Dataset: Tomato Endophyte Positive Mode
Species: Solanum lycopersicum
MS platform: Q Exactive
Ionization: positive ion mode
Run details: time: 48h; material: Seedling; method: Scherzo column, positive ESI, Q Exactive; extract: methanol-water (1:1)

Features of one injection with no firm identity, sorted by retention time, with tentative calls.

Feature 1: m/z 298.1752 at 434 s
strong (>30%): 280.1651 [C14H22N3O3+ (H2O lost)] 298.1756 [C14H24N3O4+ precursor] 81.0449 [C4H5N2+] 125.0709 [C6H9N2O+]
medium (5-30%): 136.0618 124.0870 [C6H10N3+] 107.0603 [C6H7N2+] 142.0975 [C6H12N3O+] 95.0604 [C5H7N2+] 262.1538
Best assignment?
Ion C14H24N3O4+, likely [M+H]+ of C14H23N3O4; structure open.
Ranked candidates for C14H23N3O4 [M+H]+: 17% O=C(O)CCCCCCC(=O)NC(CO)Cc1cnc[nH]1 (in silico); 83% other

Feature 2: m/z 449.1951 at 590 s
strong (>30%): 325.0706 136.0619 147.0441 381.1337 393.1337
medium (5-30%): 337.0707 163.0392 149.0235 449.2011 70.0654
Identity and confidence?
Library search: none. No confident formula. Losses from the precursor: C4H8 to 393.1337, C5H8 to 381.1337. Fragments with one fitting formula: 136.0619 C5H6N5+, 70.0654 C4H8N+. Possible markers: 136.0619 (protonated adenine).

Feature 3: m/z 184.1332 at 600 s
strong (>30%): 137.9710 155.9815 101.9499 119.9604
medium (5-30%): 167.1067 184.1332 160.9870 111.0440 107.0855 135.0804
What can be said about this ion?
Ion formula probably C10H18NO2+. Some main peaks are unassigned, so the spectrum may be mixed.

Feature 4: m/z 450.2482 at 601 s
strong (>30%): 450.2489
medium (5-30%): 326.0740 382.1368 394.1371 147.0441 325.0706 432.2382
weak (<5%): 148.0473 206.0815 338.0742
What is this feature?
Ion formula probably C24H36NO7+. This ion alone may not settle the call.

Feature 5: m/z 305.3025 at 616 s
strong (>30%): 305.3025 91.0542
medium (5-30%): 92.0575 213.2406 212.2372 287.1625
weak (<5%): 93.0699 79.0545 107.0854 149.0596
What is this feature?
Ion formula C21H38N+; adduct and structure open. What was isolated is the M+1 isotope of that ion.

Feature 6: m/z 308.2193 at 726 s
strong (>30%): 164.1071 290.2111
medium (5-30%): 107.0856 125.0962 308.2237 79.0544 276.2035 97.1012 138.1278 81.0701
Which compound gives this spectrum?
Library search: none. No confident formula. Fragments with one fitting formula: 138.1278 C9H16N+, 125.0962 C8H13O+, 107.0856 C8H11+, 97.1012 C7H13+, 81.0701 C6H9+, 79.0544 C6H7+.

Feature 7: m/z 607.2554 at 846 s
strong (>30%): 607.2557 [C35H35N4O6+ precursor]
medium (5-30%): 547.2332 [C33H31N4O4+ (C2H4O2 lost)] 519.2391 [C32H31N4O3+ (C3H4O3 lost)] 579.2578 [C34H35N4O5+ (CO lost)] 446.2107 [C31H28NO2+] 447.2195
weak (<5%): 109.1012 [C8H13+] 95.0856 [C7H11+] 81.0701 [C6H9+] 419.2238 [C28H27N4+]
What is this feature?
Ion C35H35N4O6+, likely [M+H]+ of C35H34N4O6; structure open. Likely class: Tetrapyrroles and derivatives.

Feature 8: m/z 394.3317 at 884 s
strong (>30%): 394.3321 [C24H44NO3+ precursor]
medium (5-30%): 86.0966 [C5H12N+] 72.0812 [C4H10N+] 277.2159 [C18H29O2+] 125.0967 [C8H13O+] 81.0701 [C6H9+]
weak (<5%): 83.0857 [C6H11+] 286.9879 220.2130 269.0209
What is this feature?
Ion formula C24H44NO3+; adduct and structure open.

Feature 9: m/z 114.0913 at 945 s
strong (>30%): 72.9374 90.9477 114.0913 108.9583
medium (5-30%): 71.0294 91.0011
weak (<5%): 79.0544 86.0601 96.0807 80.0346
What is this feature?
Ion formula probably C6H12NO+. Some main peaks are unassigned, so the spectrum may be mixed.
